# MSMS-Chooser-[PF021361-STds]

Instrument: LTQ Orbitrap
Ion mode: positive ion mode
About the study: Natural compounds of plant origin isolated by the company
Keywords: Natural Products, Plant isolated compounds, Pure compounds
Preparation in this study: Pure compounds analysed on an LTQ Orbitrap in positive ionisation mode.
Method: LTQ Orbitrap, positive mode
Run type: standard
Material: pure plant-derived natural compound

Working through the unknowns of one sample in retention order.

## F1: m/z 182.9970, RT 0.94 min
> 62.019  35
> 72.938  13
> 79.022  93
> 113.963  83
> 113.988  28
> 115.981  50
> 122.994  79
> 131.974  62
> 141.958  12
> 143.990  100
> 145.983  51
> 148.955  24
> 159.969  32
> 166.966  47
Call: Probably not a sample metabolite as such: iron adduct ion, FeC4H7N4O+. Estimated probability 0.89.

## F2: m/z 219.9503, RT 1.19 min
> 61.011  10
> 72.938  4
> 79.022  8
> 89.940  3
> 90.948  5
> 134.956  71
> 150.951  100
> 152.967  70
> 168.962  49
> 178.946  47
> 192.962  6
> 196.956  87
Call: Reads as inorganic or metal-containing ion. Estimated probability 0.80.

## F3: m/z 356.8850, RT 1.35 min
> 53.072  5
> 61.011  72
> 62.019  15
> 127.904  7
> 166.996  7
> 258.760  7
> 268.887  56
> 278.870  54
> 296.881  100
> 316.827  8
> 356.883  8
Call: Reads as inorganic or metal-containing ion. Estimated probability 0.80.

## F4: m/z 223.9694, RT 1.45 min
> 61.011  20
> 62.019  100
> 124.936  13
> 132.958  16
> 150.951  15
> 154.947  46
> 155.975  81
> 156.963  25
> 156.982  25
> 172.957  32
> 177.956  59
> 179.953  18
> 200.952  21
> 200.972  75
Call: Reads as inorganic or metal-containing ion. Estimated probability 0.80.

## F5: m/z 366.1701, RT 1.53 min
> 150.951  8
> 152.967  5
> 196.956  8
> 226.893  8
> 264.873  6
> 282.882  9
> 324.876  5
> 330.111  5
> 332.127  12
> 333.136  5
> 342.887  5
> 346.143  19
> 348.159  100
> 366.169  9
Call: Assigned ions: 348.159 C22H22NO3+, 332.127 C21H18NO3+. Tentative composition C22H24NO4+. Estimated probability 0.74.

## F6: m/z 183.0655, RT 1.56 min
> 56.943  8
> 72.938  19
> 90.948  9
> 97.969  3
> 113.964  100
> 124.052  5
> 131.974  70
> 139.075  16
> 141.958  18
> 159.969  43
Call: Ion C9H11O4+, likely [M+H]+ of C9H10O4; structure open. Some main peaks are unassigned, so the spectrum may be mixed.

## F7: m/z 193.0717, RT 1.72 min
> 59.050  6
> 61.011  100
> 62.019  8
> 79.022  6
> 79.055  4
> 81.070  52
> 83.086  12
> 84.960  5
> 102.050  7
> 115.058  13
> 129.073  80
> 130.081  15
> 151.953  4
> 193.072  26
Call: Ranked ion formulas (unconfirmed): C8H17OS2+ (score 0.66, explains 86%). If right, neutral C8H16OS2, [M+H]+. Under C8H17OS2+: fragments: 129.073 C7H13S+, 81.070 C6H9+, 61.011 C2H5S+.

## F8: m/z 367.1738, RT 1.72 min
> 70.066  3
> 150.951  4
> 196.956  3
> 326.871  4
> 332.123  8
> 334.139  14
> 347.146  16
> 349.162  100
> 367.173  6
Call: Tentative composition C22H24NO4+. What was isolated is the M+1 isotope of that ion.
